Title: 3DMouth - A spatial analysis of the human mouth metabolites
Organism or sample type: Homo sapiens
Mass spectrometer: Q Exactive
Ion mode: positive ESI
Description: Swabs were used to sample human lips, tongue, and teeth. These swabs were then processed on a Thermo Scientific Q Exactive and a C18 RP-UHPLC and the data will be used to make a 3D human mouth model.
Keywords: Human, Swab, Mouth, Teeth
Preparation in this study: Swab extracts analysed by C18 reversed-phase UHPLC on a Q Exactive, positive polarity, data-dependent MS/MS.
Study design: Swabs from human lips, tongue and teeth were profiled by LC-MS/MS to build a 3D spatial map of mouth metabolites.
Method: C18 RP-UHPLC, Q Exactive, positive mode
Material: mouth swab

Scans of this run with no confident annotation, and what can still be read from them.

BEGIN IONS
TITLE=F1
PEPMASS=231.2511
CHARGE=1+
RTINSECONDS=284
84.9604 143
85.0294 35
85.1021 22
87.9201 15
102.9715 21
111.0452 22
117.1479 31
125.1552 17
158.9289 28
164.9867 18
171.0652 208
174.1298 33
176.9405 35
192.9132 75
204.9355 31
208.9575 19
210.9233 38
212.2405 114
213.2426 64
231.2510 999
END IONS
Ion formula probably C14H32NO+. The selected precursor is its M+1 isotope peak.

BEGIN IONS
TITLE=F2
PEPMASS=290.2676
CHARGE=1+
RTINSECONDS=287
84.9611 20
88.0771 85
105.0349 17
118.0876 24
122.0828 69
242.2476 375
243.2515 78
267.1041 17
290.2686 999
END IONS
Ion C16H36NO3+, likely [M+H]+ of C16H35NO3; structure open. Class: Organonitrogen compounds. Confidence 0.80.
Fragment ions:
  88.0771 = C4H10NO+
  118.0876 = C5H12NO2+
  122.0828 = C4H12NO3+
  242.2476 = C15H32NO+ (CH4O2 lost)
  290.2686 = precursor
Candidates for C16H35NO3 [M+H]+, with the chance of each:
  N,N-bis(2-hydroxyethyl)dodecan-1-amine oxide, CCCCCCCCCCCC[N+]([O-])(CCO)CCO (0.46)
  none of these (0.54)

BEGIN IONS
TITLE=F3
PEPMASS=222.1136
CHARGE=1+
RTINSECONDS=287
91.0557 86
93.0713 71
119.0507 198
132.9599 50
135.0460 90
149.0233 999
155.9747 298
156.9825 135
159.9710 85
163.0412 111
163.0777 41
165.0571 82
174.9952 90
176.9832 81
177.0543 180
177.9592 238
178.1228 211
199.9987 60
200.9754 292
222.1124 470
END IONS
Ion formula probably C12H16NO3+. Confidence 0.90.
Fragment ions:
  91.0557 = C7H7+
  93.0713 = C7H9+
  119.0507 = C8H7O+
  135.0460 = C8H7O2+ (C4H9NO lost)
  149.0233 = C8H5O3+ (C4H11N lost)
  163.0412 = C9H7O3+ (C3H9N lost)
  177.0543 = C10H9O3+ (C2H7N lost)
  178.1228 = C11H16NO+ (CO2 lost)
  222.1124 = precursor

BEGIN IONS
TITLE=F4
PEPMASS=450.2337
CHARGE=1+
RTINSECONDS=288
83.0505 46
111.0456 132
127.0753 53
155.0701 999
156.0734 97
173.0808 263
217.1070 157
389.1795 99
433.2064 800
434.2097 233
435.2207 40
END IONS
Likely 1,4,7,14,17,20-hexaoxacyclohexacosane-8,13,21,26-tetrone, O=C1CCCCC(=O)OCCOCCOC(=O)CCCCC(=O)OCCOCCO1 (C20H32O10, [M+NH4]+). Class: Carboxylic acids and derivatives. Confidence 0.74.
Fragment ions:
  83.0505 = C5H7O+
  111.0456 = C6H7O2+
  127.0753 = C7H11O2+
  155.0701 = C8H11O3+
  173.0808 = C8H13O4+
  217.1070 = C10H17O5+
  389.1795 = C18H29O9+ (C2H7NO lost)
  433.2064 = C20H33O10+ (NH3 lost)
Candidates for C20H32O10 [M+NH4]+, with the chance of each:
  1,4,7,14,17,20-hexaoxacyclohexacosane-8,13,21,26-tetrone, O=C1CCCCC(=O)OCCOCCOC(=O)CCCCC(=O)OCCOCCO1 (0.74)
  none of these (0.26)

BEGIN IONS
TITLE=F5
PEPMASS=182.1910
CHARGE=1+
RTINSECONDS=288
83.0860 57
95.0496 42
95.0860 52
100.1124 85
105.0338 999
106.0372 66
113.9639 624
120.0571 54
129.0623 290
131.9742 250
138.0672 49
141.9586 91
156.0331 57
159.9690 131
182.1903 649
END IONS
Ion formula probably C12H24N+. Some main peaks are unassigned, so the spectrum may be mixed.

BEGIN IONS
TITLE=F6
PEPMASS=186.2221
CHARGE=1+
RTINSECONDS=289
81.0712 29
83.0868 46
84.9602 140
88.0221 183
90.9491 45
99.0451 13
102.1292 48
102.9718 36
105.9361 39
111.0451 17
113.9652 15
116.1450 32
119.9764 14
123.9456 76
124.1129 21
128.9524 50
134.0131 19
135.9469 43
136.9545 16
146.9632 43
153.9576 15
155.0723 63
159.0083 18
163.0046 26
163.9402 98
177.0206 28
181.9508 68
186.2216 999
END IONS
Ion formula probably C12H28N+. May be an in-source fragment.

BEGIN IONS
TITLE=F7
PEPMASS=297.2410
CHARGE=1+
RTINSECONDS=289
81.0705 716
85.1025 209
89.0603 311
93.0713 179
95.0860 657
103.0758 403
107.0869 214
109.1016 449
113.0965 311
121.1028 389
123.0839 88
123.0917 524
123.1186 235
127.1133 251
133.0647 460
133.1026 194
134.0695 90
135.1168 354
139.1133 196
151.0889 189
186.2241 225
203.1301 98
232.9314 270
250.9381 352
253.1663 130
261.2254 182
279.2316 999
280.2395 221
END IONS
Ion formula probably C18H33O3+. Confidence 0.86.
Fragment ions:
  81.0705 = C6H9+
  85.1025 = C6H13+
  93.0713 = C7H9+
  95.0860 = C7H11+
  103.0758 = C5H11O2+
  107.0869 = C8H11+
  109.1016 = C8H13+
  113.0965 = C7H13O+
  121.1028 = C9H13+
  123.1186 = C9H15+
  127.1133 = C8H15O+
  133.0647 = C9H9O+
  133.1026 = C10H13+
  135.1168 = C10H15+
  139.1133 = C9H15O+
  279.2316 = C18H31O2+ (H2O lost)

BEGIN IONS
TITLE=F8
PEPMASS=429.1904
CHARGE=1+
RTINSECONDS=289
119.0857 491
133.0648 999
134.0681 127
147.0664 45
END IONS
Ion formula probably C24H29O7+. Confidence 0.88.
Fragment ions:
  119.0857 = C9H11+
  133.0648 = C9H9O+
  147.0664 = C6H11O4+

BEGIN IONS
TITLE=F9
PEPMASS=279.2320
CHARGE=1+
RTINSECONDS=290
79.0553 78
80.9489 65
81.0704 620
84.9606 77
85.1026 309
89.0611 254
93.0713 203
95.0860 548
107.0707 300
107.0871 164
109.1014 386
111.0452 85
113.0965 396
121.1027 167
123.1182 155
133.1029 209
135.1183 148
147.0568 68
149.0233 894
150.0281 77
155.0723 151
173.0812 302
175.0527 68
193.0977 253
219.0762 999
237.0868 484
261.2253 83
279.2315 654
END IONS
The ion is C18H31O2+. This scan alone may not settle the call. Confidence 0.93.
Fragment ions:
  79.0553 = C6H7+
  81.0704 = C6H9+
  85.1026 = C6H13+
  93.0713 = C7H9+
  95.0860 = C7H11+
  107.0871 = C8H11+
  109.1014 = C8H13+
  111.0452 = C6H7O2+
  113.0965 = C7H13O+
  121.1027 = C9H13+
  123.1182 = C9H15+
  133.1029 = C10H13+
  135.1183 = C10H15+
  279.2315 = precursor

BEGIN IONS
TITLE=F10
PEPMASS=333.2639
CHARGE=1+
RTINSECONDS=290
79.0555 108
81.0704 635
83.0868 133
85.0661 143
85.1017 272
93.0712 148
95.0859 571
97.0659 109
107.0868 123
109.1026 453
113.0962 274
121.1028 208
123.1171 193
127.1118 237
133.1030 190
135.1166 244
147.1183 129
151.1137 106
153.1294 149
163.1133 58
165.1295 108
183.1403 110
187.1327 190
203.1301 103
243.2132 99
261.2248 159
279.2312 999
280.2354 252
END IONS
Ion C18H37O5+, likely [M+H]+ of C18H36O5; structure open. Class: Fatty Acyls. Confidence 0.99.
Fragment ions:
  79.0555 = C6H7+
  81.0704 = C6H9+
  83.0868 = C6H11+
  85.0661 = C5H9O+
  85.1017 = C6H13+
  93.0712 = C7H9+
  95.0859 = C7H11+
  97.0659 = C6H9O+
  107.0868 = C8H11+
  109.1026 = C8H13+
  113.0962 = C7H13O+
  121.1028 = C9H13+
  123.1171 = C9H15+
  127.1118 = C8H15O+
  133.1030 = C10H13+
  135.1166 = C10H15+
  147.1183 = C11H15+
  151.1137 = C10H15O+
  153.1294 = C10H17O+
  163.1133 = C11H15O+
  165.1295 = C11H17O+
  183.1403 = C11H19O2+
  187.1327 = C10H19O3+
  203.1301 = C10H19O4+
  243.2132 = C18H27+ (H10O5 lost)
  261.2248 = C18H29O+ (H8O4 lost)
  279.2312 = C18H31O2+ (3 H2O lost)
Candidates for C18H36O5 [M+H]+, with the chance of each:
  9,11,12-trihydroxyoctadecanoic acid, CCCCCCC(O)C(O)CC(O)CCCCCCCC(=O)O (0.09)
  10,11,12-trihydroxyoctadecanoic acid, CCCCCCC(O)C(O)C(O)CCCCCCCCC(=O)O (0.06)
  9,10,12-trihydroxyoctadecanoic acid, CCCCCCC(O)CC(O)C(O)CCCCCCCC(=O)O (0.05)
  none of these (0.80)

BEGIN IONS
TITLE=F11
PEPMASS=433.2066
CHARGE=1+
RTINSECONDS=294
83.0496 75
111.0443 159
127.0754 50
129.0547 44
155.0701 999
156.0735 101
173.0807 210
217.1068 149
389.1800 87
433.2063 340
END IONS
Tentatively 1,4,7,14,17,20-hexaoxacyclohexacosane-8,13,21,26-tetrone, O=C1CCCCC(=O)OCCOCCOC(=O)CCCCC(=O)OCCOCCO1 (C20H32O10, [M+H]+). Class: Carboxylic acids and derivatives. Confidence 0.67.
Fragment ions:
  83.0496 = C5H7O+
  111.0443 = C6H7O2+
  127.0754 = C7H11O2+
  129.0547 = C6H9O3+
  155.0701 = C8H11O3+
  173.0807 = C8H13O4+
  217.1068 = C10H17O5+
  389.1800 = C18H29O9+ (C2H4O lost)
  433.2063 = precursor
Candidates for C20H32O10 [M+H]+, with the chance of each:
  1,4,7,14,17,20-hexaoxacyclohexacosane-8,13,21,26-tetrone, O=C1CCCCC(=O)OCCOCCOC(=O)CCCCC(=O)OCCOCCO1 (0.67)
  none of these (0.33)

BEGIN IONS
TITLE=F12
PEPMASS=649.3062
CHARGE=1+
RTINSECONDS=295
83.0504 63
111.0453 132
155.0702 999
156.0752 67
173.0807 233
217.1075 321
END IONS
Ion formula probably C30H49O15+. Confidence 0.66.
Fragment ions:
  83.0504 = C5H7O+
  111.0453 = C6H7O2+
  155.0702 = C8H11O3+
  173.0807 = C8H13O4+
  217.1075 = C10H17O5+
Candidates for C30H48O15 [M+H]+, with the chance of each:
  O=C1CCCCC(=O)OCCOCCOC(=O)CCCCC(=O)OCCOCCOC(=O)CCCCC(=O)OCCOCCO1 (in silico) (0.22)
  none of these (0.78)

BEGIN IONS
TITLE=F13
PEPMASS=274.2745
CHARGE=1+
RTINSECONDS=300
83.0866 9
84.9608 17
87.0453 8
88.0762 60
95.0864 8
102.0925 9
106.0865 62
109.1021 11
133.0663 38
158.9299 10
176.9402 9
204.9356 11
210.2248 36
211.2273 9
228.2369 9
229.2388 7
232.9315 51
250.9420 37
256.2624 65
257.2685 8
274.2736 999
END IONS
The ion is C16H36NO2+. This scan alone may not settle the call. Confidence 0.92.
Fragment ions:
  83.0866 = C6H11+
  87.0453 = C4H7O2+
  95.0864 = C7H11+
  109.1021 = C8H13+
  256.2624 = C16H34NO+ (H2O lost)
  274.2736 = precursor

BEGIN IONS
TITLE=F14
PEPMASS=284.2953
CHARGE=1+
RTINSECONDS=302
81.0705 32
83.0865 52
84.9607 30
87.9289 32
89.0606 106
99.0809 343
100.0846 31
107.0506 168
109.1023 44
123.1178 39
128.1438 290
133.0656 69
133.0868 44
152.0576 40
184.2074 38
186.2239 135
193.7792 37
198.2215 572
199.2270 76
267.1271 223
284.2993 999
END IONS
Tentative formulas, best first: C18H38NO+ (score 0.55, explains 64%). The first would be C18H37NO as [M+H]+. If C18H38NO+: main product ions: 198.2215 C13H28N+, 186.2239 C12H28N+, 184.2074 C12H26N+, 128.1438 C8H18N+, 123.1178 C9H15+, 109.1023 C8H13+, 99.0809 C6H11O+, 83.0865 C6H11+, 81.0705 C6H9+.

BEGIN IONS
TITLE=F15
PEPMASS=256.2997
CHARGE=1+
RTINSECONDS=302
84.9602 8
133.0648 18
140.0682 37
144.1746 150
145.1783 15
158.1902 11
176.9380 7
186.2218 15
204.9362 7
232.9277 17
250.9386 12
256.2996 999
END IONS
The ion is C17H38N+. Class: Organonitrogen compounds. This scan alone may not settle the call. Confidence 0.98.
Fragment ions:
  144.1746 = C9H22N+
  158.1902 = C10H24N+ (C7H14 lost)
  186.2218 = C12H28N+ (C5H10 lost)
  256.2996 = precursor
